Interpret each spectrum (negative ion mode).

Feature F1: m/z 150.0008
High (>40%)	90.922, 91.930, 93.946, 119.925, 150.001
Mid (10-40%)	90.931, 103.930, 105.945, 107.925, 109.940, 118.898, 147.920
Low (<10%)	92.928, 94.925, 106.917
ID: Reads as inorganic or metal-containing ion. Estimated probability 0.80. The spectrum may be mixed. Retention time: 1.8 min. Collision energy 21.5.

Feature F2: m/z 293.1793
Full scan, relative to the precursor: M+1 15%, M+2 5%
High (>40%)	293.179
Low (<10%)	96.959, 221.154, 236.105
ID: [M-H]- of C14H30O4S; probably Myristyl sulfate, CCCCCCCCCCCCCCOS(=O)(=O)O or a near isomer. Class: Organic sulfuric acids and derivatives. Estimated probability 0.79. Retention time: 1.8 min. Collision energy 21.5.
Possible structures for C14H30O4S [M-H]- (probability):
  0.79 Myristyl sulfate, CCCCCCCCCCCCCCOS(=O)(=O)O
  0.21 something else

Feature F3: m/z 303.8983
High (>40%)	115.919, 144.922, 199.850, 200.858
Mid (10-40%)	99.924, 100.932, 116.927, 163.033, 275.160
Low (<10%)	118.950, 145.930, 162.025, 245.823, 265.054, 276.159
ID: Reads as inorganic or metal-containing ion. Estimated probability 0.80. Retention time: 1.8 min. Collision energy 21.5.

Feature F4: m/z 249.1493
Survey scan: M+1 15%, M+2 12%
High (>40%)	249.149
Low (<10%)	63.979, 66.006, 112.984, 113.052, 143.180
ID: Ion formula probably C15H21O3-. This scan alone may not settle the call. Retention time: 1.9 min. Collision energy 21.5.

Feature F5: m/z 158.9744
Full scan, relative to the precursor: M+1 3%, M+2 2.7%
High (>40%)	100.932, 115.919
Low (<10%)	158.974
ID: Reads as inorganic or metal-containing ion. Estimated probability 0.80. Retention time: 1.9 min. Collision energy 21.5.

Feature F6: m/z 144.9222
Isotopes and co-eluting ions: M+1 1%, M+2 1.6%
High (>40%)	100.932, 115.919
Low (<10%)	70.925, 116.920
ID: Reads as inorganic or metal-containing ion. Estimated probability 0.80. Retention time: 1.9 min. Collision energy 21.5.

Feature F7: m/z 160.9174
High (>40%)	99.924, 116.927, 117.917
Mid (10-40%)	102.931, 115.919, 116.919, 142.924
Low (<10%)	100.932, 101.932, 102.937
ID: Reads as inorganic or metal-containing ion. Estimated probability 0.80. The spectrum may be mixed. Retention time: 1.9 min. Collision energy 21.5.

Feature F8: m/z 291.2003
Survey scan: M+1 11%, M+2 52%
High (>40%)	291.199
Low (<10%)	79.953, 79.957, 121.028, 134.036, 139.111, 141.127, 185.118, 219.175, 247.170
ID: Ion formula probably C15H31O3S-. Retention time: 1.9 min. Collision energy 21.5.

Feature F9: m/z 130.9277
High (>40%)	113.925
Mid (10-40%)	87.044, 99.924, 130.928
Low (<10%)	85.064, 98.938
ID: Reads as inorganic or metal-containing ion. Estimated probability 0.80. Retention time: 1.9 min. Collision energy 21.5.

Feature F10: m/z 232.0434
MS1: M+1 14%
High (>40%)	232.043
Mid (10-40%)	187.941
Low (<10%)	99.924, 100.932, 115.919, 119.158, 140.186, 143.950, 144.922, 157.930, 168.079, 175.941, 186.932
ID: Reads as inorganic or metal-containing ion. Estimated probability 0.80. Retention time: 1.9 min. Collision energy 21.5.

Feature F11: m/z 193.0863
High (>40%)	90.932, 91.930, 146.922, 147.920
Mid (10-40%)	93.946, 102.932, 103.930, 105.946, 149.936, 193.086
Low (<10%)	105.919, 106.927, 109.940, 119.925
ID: Reads as inorganic or metal-containing ion. Estimated probability 0.80. The spectrum may be mixed. Retention time: 1.9 min. Collision energy 21.5.

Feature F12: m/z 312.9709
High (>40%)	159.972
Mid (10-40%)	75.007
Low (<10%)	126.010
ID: Likely Triclocarban, O=C(Nc1ccc(Cl)cc1)Nc1ccc(Cl)c(Cl)c1 (C13H9Cl3N2O, [M-H]-). Class: Benzene and substituted derivatives. Estimated probability 0.87. The spectrum may be mixed. Retention time: 1.9 min. Collision energy 21.5.
Possible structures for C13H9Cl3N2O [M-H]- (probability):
  0.87 Triclocarban, O=C(Nc1ccc(Cl)cc1)Nc1ccc(Cl)c(Cl)c1
  0.13 something else

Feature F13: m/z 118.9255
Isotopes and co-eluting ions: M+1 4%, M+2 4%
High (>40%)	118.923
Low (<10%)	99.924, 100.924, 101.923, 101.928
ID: Reads as inorganic or metal-containing ion. Estimated probability 0.80. Retention time: 2.0 min. Collision energy 21.5.

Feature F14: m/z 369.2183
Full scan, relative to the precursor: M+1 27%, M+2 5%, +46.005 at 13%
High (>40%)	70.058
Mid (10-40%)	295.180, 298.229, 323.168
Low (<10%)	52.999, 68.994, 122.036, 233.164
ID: Ion formula probably C22H29N2O3-. This scan alone may not settle the call. Retention time: 2.0 min. Collision energy 21.5.

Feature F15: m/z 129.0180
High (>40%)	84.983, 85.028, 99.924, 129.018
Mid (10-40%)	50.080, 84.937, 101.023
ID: Reads as inorganic or metal-containing ion. Estimated probability 0.80. The spectrum may be mixed. Retention time: 2.0 min. Collision energy 21.5.

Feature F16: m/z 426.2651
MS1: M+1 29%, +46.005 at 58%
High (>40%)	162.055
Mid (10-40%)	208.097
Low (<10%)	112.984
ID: C26H36NO4-; most likely C26H37NO4 as [M-H]-. No structure assigned. Retention time: 2.0 min. Collision energy 21.5.

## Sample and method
Sample origin: Solanum lycopersicum
Instrument: Thermo Q Exactive Plus Orbitrap
Study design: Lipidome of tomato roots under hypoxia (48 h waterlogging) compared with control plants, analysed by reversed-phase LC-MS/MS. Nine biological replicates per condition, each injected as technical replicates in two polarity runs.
Material: roots
Extract: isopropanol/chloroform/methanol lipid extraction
Treatment: hypoxia (48 h waterlogging)
Strain: Moneymaker
Method: C30 reversed phase, negative mode
Project: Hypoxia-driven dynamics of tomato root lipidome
